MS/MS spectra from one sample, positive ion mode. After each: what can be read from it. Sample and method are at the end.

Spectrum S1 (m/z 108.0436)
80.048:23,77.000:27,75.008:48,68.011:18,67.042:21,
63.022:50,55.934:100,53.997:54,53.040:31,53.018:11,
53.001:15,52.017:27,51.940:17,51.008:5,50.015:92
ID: Ion C6H6NO+, likely [M+H]+ of C6H5NO; structure open. A better scan would help confirm this. (p = 0.85). Retention 0.4 min.
Fragment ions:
- 80.048 C5H6N+
- 68.011 C3H2NO+
- 63.022 C5H3+
- 53.997 C2NO+
- 53.040 C4H5+
- 53.001 C3HO+

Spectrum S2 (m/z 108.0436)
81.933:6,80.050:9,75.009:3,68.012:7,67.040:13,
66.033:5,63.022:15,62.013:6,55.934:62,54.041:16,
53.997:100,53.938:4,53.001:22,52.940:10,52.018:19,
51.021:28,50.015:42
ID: Ion C6H6NO+, likely [M+H]+ of C6H5NO; structure open. (p = 0.89). Retention 0.4 min.
Fragment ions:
- 80.050 C5H6N+
- 68.012 C3H2NO+
- 66.033 C4H4N+
- 63.022 C5H3+
- 53.997 C2NO+
- 53.001 C3HO+
- 52.018 C3H2N+

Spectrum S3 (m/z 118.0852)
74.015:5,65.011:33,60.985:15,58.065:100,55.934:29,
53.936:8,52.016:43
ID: The ion is C5H12NO2+. A better scan would help confirm this. Some main peaks are unassigned, so the spectrum may be mixed. Retention 0.4 min.

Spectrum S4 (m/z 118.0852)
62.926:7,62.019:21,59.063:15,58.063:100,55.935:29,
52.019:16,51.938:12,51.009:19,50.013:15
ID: The ion is C5H12NO2+. A better scan would help confirm this. Some main peaks are unassigned, so the spectrum may be mixed. Retention 0.4 min.

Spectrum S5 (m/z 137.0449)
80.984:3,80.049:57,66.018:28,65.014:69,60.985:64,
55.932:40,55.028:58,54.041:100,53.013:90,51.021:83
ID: Ion C5H5N4O+, likely [M+H]+ of C5H4N4O; structure open. (p = 0.89). Retention 0.5 min.
Fragment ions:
- 65.014 C3HN2+
- 55.028 C2H3N2+
- 53.013 C2HN2+
Possible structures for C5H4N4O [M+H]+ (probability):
- 8H-purin-2-ol, Oc1ncc2c(n1)=NCN=2 0.17
- Allopurinol, Oc1ncnc2n[nH]cc12 0.11
- (5-formyl-2H-imidazol-4-yl)cyanamide, N#CNC1=NCN=C1C=O 0.05
- Hypoxanthine, Oc1ncnc2nc[nH]c12 0.04
- something else 0.63

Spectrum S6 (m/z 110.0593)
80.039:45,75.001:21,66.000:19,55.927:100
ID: Ion formula probably C6H8NO+. Some main peaks are unassigned, so the spectrum may be mixed. Retention 0.5 min.

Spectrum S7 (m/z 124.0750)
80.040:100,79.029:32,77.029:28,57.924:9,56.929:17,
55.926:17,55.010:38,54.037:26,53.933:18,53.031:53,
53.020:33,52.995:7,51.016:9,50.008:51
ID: The ion is C7H10NO+. A better scan would help confirm this. Some main peaks are unassigned, so the spectrum may be mixed. Retention 0.5 min.

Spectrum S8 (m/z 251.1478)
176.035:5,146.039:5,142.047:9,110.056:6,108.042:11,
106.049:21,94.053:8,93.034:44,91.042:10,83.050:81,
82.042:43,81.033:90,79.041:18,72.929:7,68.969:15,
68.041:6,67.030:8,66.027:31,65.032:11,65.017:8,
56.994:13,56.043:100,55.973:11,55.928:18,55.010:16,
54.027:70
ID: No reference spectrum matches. No confident formula. Fragments with one fitting formula: 83.050 C5H7O+. Retention 0.5 min.

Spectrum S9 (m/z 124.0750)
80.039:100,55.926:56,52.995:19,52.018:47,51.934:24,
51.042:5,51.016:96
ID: Ion formula probably C7H10NO+. Some main peaks are unassigned, so the spectrum may be mixed. Retention 0.5 min.

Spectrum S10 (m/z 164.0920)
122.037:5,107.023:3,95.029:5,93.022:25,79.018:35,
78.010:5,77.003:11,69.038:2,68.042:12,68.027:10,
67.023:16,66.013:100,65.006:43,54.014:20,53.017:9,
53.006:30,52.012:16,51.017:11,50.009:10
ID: Ion formula probably C7H10N5+. A better scan would help confirm this. Some main peaks are unassigned, so the spectrum may be mixed. Retention 0.5 min.

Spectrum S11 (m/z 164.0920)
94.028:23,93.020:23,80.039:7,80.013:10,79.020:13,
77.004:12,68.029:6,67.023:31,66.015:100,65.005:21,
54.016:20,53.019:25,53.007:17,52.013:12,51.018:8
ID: Ion formula probably C7H10N5+. A better scan would help confirm this. Some main peaks are unassigned, so the spectrum may be mixed. Retention 0.5 min.

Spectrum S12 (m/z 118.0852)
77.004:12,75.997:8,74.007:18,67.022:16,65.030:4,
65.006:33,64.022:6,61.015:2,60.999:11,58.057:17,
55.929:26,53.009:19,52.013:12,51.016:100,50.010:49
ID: The ion is C5H12NO2+. A better scan would help confirm this. Some main peaks are unassigned, so the spectrum may be mixed. Retention 0.5 min.

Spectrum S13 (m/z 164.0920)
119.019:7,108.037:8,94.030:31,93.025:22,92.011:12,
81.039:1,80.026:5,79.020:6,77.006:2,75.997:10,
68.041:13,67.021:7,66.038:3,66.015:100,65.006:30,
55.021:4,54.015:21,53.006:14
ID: The ion is C7H10N5+. A better scan would help confirm this. Some main peaks are unassigned, so the spectrum may be mixed. Retention 0.5 min.

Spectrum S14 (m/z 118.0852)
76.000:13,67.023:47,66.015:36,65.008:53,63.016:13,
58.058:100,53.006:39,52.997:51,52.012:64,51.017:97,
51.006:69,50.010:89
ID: Ion formula probably C5H12NO2+. A better scan would help confirm this. Some main peaks are unassigned, so the spectrum may be mixed. Retention 0.5 min.

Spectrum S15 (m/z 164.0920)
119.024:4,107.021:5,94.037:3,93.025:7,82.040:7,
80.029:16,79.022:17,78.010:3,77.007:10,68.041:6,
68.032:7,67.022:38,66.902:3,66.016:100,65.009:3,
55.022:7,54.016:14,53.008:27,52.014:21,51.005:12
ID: Ion formula probably C7H10N5+. A better scan would help confirm this. Some main peaks are unassigned, so the spectrum may be mixed. Retention 0.5 min.

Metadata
Species: Antarctic bacteria
Mass spectrometer: Agilent QTOF
Medium: ISP2
Data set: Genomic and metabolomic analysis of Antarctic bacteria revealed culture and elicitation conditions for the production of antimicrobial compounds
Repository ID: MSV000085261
